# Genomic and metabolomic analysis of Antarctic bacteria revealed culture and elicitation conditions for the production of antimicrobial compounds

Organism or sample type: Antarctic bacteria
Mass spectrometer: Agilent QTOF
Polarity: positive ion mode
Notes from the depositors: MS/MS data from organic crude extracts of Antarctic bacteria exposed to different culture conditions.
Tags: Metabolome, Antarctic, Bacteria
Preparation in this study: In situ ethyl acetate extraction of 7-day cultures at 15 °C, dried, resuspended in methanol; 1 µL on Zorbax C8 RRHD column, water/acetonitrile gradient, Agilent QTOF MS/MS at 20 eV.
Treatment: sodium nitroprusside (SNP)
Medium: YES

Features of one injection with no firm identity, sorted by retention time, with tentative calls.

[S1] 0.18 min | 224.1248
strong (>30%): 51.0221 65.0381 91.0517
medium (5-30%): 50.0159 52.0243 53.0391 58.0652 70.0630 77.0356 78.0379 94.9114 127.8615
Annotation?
The ion is C12H18NO3+. This scan alone may not settle the call.
Peaks:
  m/z 51.0221 C4H3+
  m/z 53.0391 C4H5+
  m/z 58.0652 C3H8N+
  m/z 65.0381 C5H5+

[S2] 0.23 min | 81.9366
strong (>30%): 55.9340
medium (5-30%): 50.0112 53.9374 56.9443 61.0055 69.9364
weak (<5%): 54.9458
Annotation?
Likely inorganic or metal-containing ion.

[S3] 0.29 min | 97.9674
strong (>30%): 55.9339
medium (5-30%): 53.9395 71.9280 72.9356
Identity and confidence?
Likely inorganic or metal-containing ion.

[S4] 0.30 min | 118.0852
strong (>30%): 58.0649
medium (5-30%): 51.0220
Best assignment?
The ion is C5H12NO2+.
Peaks:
  m/z 51.0220 C4H3+ (CH9NO2 lost)
  m/z 58.0649 C3H8N+ (C2H4O2 lost)

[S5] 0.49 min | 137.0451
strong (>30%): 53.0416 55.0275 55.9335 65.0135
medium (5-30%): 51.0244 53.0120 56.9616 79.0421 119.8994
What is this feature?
Ion formula probably C5H5N4O+. Some main peaks are unassigned, so the spectrum may be mixed.

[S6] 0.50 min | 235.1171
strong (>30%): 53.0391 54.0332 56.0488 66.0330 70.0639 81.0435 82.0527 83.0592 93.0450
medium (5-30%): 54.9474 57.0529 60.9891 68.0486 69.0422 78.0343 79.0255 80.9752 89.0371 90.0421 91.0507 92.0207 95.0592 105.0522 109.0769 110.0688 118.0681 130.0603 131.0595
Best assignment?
Tentatively Cyclo(his-pro), O=C1C(Cc2cnc[nH]2)N=C(O)C2CCCN12 or a related isomer (C11H14N4O2, [M+H]+).
Peaks:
  m/z 53.0391 C4H5+
  m/z 54.0332 C3H4N+
  m/z 56.0488 C3H6N+
  m/z 66.0330 C4H4N+
  m/z 68.0486 C4H6N+
  m/z 70.0639 C4H8N+
  m/z 78.0343 C5H4N+
  m/z 81.0435 C4H5N2+
  m/z 83.0592 C4H7N2+
  m/z 89.0371 C7H5+
  m/z 91.0507 C2H7N2O2+
  m/z 93.0450 C5H5N2+
  m/z 95.0592 C5H7N2+
  m/z 109.0769 C6H9N2+
  m/z 130.0603 C4H8N3O2+
  m/z 131.0595 C8H7N2+
Candidates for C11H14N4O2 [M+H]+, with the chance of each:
  Cyclo(his-pro), O=C1C(Cc2cnc[nH]2)N=C(O)C2CCCN12 0.34
  something else 0.66

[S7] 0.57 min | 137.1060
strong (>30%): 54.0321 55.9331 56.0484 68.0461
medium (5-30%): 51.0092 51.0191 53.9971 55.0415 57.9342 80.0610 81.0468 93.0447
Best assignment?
Ion formula probably C8H13N2+.
Peaks:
  m/z 54.0321 C3H4N+ (C5H9N lost)
  m/z 56.0484 C3H6N+ (C5H7N lost)
  m/z 93.0447 C5H5N2+ (C3H8 lost)
Candidates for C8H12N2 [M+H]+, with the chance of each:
  5-ethenyl-2,6-dimethyl-2,3-dihydropyrazine, C=CC1=NCC(C)N=C1C 0.12
  2,3,5,6-Tetramethylpyrazine, Cc1nc(C)c(C)nc1C 0.07
  6-ethenyl-2,5-dimethyl-2,3-dihydropyrazine, C=CC1=NC(C)CN=C1C 0.04
  N-(cyclobutylideneamino)cyclobutanimine, C1CC(=NN=C2CCC2)C1 0.03
  something else 0.74

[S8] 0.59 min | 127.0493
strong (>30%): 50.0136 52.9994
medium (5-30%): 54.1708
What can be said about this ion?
Ion formula probably C5H7N2O2+. Some main peaks are unassigned, so the spectrum may be mixed.

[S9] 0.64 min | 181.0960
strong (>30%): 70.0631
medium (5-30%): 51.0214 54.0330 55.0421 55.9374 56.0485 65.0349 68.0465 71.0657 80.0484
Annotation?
The ion is C9H13N2O2+. Some main peaks are unassigned, so the spectrum may be mixed.

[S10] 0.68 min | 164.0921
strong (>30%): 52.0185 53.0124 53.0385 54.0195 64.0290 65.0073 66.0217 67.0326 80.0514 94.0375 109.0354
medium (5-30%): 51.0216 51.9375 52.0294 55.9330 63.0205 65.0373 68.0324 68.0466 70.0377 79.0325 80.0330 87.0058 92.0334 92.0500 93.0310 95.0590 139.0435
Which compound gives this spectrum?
Likely formula C7H9N5 ([M+H]+, ion C7H10N5+).
Peaks:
  m/z 51.0216 C4H3+
  m/z 52.0185 C3H2N+
  m/z 53.0124 C2HN2+
  m/z 53.0385 C4H5+
  m/z 95.0590 C5H7N2+ (C2H3N3 lost)
Candidates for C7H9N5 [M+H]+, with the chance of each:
  6-dimethylaminopurine, CN(C)c1ncnc2nc[nH]c12 0.18
  something else 0.82

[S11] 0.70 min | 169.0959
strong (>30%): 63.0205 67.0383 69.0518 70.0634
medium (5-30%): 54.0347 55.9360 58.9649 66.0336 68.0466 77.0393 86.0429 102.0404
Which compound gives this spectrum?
Ion formula probably C8H13N2O2+. Some main peaks are unassigned, so the spectrum may be mixed.

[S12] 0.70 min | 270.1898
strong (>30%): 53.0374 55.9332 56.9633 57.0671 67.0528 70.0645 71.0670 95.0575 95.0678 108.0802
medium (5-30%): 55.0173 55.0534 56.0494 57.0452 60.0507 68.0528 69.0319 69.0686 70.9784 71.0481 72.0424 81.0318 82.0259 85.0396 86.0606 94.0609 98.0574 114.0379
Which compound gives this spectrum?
By mass alone: 86.0606 C4H8NO+, 85.0396 C3H5N2O+, 70.0645 C4H8N+, 69.0686 C5H9+, 57.0452 C2H5N2+, 56.0494 C3H6N+, 55.0534 C4H7+, 55.0173 C3H3O+.

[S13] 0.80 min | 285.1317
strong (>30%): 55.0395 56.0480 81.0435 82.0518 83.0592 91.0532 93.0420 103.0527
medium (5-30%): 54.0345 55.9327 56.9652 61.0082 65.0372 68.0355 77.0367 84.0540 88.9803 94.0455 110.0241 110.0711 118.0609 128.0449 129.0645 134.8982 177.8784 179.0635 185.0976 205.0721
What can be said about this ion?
Neutral losses: C8H13NO5 to 82.0518. By mass alone: 110.0241 C5H4NO2+, 84.0540 C3H6N3+, 56.0480 C3H6N+, 54.0345 C3H4N+.

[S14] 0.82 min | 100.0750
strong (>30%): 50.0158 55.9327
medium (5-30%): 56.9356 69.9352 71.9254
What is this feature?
Ion formula probably C5H10NO+. Some main peaks are unassigned, so the spectrum may be mixed.

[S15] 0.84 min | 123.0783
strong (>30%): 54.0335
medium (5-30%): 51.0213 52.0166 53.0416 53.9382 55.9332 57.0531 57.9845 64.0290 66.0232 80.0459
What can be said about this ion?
By mass alone: 54.0335 C3H4N+, 52.0166 C3H2N+.

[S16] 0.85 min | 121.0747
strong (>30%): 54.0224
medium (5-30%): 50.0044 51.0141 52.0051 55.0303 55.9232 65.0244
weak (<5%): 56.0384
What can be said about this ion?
By mass alone: 55.0303 C2H3N2+. Tentative formulas, best first: C7H9N2+ 0.64. If right, neutral C7H8N2, [M+H]+.

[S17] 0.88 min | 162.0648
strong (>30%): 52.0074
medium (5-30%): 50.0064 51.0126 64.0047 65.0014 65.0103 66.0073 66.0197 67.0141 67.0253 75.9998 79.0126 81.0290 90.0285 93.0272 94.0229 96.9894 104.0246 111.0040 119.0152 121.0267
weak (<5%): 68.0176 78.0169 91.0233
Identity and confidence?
The ion is C8H8N3O+. This scan alone may not settle the call. Some main peaks are unassigned, so the spectrum may be mixed.

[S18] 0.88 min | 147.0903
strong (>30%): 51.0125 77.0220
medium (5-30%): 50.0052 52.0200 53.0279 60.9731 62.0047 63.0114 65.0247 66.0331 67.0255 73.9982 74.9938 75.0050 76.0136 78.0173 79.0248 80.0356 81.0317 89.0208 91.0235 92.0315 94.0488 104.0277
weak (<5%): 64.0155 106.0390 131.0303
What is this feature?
Ion formula probably C9H11N2+. This ion alone may not settle the call. Some main peaks are unassigned, so the spectrum may be mixed.

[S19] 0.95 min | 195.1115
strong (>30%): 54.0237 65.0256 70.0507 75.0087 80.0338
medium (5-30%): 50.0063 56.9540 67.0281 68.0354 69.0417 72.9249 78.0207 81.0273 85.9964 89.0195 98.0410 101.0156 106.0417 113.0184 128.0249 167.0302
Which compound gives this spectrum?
Ion formula probably C10H15N2O2+. This scan alone may not settle the call. Some main peaks are unassigned, so the spectrum may be mixed.
